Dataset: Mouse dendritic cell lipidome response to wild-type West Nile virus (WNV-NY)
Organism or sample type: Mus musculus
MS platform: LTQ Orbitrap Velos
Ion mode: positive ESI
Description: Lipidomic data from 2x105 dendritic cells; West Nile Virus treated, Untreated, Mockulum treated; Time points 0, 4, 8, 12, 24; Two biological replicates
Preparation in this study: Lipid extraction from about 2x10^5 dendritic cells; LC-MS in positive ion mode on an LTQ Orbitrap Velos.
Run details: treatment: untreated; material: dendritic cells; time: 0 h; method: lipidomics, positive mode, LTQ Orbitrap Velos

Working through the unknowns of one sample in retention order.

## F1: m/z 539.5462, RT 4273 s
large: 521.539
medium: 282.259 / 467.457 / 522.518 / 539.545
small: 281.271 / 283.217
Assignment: Mass differences fit H2O to 521.539. Ion formula probably C35H71O3+. This scan alone may not settle the call.

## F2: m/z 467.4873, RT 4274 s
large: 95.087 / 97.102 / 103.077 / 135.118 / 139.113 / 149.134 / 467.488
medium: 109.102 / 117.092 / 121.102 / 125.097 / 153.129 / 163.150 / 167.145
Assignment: Ion C31H63O2+, likely [M+H]+ of C31H62O2; structure open. Likely class: Fatty Acyls.
Chance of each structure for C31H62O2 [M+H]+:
  Methyl triacontanoate, CCCCCCCCCCCCCCCCCCCCCCCCCCCCCC(=O)OC, p=0.12
  not listed, p=0.88

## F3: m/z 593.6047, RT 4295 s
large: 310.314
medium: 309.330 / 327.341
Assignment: [M+H]+ of C38H76N2O2; probably CCCCCCCCCCCCCCCCCC(=O)NCCNC(=O)CCCCCCCCCCCCCCCCC or a near isomer.
Chance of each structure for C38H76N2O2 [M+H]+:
  CCCCCCCCCCCCCCCCCC(=O)NCCNC(=O)CCCCCCCCCCCCCCCCC, p=0.75
  not listed, p=0.25

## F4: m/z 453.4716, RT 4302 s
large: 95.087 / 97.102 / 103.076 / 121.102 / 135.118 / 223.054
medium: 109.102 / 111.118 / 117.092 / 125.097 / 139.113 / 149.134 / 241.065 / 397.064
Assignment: Ion formula probably C30H61O2+.

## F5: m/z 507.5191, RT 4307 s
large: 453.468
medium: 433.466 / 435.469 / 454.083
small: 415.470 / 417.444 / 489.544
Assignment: Ion formula probably C34H67O2+. This scan alone may not settle the call.

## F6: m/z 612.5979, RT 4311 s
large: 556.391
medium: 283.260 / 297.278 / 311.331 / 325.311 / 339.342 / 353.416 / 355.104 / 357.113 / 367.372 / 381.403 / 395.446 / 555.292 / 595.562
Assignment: Ion formula probably C38H78NO4+. This scan alone may not settle the call. Much of the strong signal is not assigned to this ion.

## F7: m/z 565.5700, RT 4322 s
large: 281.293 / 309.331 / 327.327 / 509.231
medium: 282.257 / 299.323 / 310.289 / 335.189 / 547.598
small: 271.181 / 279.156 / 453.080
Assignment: [M+H]+ of C36H72N2O2; a weak lead is N-[2-(hexadecanoylamino)ethyl]octadecanamide, CCCCCCCCCCCCCCCCCC(=O)NCCNC(=O)CCCCCCCCCCCCCCC or something close to it. This scan alone may not settle the call.
Chance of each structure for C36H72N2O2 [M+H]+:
  N-[2-(hexadecanoylamino)ethyl]octadecanamide, CCCCCCCCCCCCCCCCCC(=O)NCCNC(=O)CCCCCCCCCCCCCCC, p=0.69
  not listed, p=0.31

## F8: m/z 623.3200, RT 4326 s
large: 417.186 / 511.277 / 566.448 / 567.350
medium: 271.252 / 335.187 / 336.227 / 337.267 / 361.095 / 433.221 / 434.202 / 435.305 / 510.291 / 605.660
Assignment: Ion formula probably C33H51O7P2+. The selected precursor is its M+2 isotope peak.

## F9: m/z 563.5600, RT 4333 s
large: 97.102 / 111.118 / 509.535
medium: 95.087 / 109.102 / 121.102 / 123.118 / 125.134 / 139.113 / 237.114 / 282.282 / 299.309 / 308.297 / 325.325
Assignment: Ion C36H71N2O2+, likely [M+H]+ of C36H70N2O2; structure open.

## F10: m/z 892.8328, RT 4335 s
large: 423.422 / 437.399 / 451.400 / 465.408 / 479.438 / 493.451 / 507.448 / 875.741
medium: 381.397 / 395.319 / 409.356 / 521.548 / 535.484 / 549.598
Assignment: Ion formula probably C56H110NO6+.

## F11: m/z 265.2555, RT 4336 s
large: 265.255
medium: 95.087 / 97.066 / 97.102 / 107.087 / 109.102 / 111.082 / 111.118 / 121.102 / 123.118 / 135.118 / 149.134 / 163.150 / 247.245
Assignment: Mass differences fit H2O to 247.245. Ion formula probably C18H33O+.

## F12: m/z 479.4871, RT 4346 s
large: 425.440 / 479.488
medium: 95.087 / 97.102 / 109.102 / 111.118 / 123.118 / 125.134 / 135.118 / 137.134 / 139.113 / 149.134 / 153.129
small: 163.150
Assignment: Ion formula probably C32H63O2+.

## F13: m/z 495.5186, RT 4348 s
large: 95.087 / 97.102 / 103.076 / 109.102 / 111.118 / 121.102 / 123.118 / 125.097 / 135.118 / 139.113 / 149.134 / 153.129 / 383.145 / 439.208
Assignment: Ion formula probably C33H67O2+.

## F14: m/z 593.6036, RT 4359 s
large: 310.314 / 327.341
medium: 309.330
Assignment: [M+H]+ of C38H76N2O2; probably CCCCCCCCCCCCCCCCCC(=O)NCCNC(=O)CCCCCCCCCCCCCCCCC or a near isomer. Likely class: Fatty Acyls.
Chance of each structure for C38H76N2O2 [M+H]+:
  CCCCCCCCCCCCCCCCCC(=O)NCCNC(=O)CCCCCCCCCCCCCCCCC, p=0.75
  not listed, p=0.25

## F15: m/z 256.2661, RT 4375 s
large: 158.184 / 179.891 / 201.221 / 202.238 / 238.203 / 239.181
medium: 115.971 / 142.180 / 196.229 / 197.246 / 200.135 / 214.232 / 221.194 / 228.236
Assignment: Mass differences fit C2H4 to 228.236. Ion formula probably C16H34NO+. This scan alone may not settle the call. Much of the strong signal is not assigned to this ion.

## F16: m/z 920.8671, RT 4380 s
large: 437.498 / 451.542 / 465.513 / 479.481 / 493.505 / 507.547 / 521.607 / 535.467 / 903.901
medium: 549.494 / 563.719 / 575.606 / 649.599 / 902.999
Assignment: Ion formula probably C58H114NO6+.

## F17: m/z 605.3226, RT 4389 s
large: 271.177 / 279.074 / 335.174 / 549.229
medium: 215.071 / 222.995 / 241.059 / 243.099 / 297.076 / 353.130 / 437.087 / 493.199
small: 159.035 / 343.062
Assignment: Likely Bis (2,4-di-tert-butylphenyl) pentaerythritol diphosphite, CC(C)(C)c1ccc(OP2OCC3(CO2)COP(Oc2ccc(C(C)(C)C)cc2C(C)(C)C)OC3)c(C(C)(C)C)c1 (C33H50O6P2, [M+H]+). This scan alone may not settle the call.
Chance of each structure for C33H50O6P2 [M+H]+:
  Bis (2,4-di-tert-butylphenyl) pentaerythritol diphosphite, CC(C)(C)c1ccc(OP2OCC3(CO2)COP(Oc2ccc(C(C)(C)C)cc2C(C)(C)C)OC3)c(C(C)(C)C)c1, p=0.73
  not listed, p=0.27

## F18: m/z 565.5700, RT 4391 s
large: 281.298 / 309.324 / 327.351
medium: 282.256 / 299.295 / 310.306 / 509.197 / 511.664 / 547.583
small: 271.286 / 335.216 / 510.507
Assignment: Composition C36H73N2O2+; not identified further. This scan alone may not settle the call.

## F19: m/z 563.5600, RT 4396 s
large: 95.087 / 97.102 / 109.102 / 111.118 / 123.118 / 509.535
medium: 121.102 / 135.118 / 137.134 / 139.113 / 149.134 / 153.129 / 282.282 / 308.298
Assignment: Ion C36H71N2O2+, likely [M+H]+ of C36H70N2O2; structure open.

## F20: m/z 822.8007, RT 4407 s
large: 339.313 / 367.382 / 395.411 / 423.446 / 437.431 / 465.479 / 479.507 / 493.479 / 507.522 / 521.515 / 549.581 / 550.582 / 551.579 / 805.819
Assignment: Ion formula probably C52H104NO5+. This scan alone may not settle the call.

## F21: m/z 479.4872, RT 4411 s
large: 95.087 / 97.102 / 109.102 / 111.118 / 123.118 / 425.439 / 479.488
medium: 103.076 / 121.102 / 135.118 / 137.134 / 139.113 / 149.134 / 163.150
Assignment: Ion formula probably C32H63O2+.

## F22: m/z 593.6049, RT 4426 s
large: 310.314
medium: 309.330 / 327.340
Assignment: [M+H]+ of C38H76N2O2; probably CCCCCCCCCCCCCCCCCC(=O)NCCNC(=O)CCCCCCCCCCCCCCCCC or a near isomer.
Chance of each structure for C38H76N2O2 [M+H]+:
  CCCCCCCCCCCCCCCCCC(=O)NCCNC(=O)CCCCCCCCCCCCCCCCC, p=0.75
  not listed, p=0.25

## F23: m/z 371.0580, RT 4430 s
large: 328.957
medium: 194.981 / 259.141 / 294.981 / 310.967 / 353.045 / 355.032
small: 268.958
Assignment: Likely metal adduct ion. This scan alone may not settle the call.

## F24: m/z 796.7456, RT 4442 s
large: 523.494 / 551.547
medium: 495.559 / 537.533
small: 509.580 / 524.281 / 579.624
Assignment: Ion formula probably C49H98NO6+. This scan alone may not settle the call.

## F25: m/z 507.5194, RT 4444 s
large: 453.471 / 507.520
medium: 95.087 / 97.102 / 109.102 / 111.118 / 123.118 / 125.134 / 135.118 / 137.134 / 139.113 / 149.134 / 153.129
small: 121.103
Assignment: Ion formula probably C34H67O2+.

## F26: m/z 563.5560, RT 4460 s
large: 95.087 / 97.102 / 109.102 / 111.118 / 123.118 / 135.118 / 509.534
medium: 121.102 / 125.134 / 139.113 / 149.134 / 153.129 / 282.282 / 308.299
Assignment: Ion C36H71N2O2+, likely [M+H]+ of C36H70N2O2; structure open.

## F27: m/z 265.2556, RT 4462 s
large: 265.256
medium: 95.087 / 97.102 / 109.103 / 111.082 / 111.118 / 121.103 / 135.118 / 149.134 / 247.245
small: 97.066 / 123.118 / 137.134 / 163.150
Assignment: Mass differences fit H2O to 247.245. Ion formula probably C18H33O+.

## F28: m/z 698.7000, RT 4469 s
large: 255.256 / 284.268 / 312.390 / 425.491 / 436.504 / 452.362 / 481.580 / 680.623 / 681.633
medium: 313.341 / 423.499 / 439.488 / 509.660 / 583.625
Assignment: Ion formula probably C44H90NO4+. The selected precursor is its M+2 isotope peak.

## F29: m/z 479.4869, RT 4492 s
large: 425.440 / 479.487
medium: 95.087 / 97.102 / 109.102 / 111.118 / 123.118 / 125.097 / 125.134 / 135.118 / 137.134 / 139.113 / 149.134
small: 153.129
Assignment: Ion formula probably C32H63O2+.
